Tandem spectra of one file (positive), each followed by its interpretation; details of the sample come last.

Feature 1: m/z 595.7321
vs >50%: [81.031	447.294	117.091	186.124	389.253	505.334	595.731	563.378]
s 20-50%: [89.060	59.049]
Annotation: By mass alone: 117.091 C6H13O2+, 89.060 C4H9O2+, 59.049 C3H7O+. Possible markers: 89.060 (polyethylene glycol unit). Observed at 2391 s.

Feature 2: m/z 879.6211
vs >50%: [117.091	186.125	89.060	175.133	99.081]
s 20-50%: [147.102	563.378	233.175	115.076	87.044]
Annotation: By mass alone: 147.102 C7H15O3+, 117.091 C6H13O2+, 115.076 C6H11O2+, 99.081 C6H11O+, 89.060 C4H9O2+, 87.044 C4H7O2+. Possible markers: 89.060 (polyethylene glycol unit). Observed at 2385 s.

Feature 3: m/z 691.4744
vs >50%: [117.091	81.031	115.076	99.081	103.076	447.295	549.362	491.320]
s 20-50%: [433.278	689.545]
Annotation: By mass alone: 117.091 C6H13O2+, 115.076 C6H11O2+, 103.076 C5H11O2+, 99.081 C6H11O+. Observed at 2386 s.

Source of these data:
Species: Streptomyces
MS platform: maXis
Preparation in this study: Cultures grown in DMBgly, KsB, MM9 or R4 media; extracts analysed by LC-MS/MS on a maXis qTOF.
Medium: R4
Strain: SW4
Project: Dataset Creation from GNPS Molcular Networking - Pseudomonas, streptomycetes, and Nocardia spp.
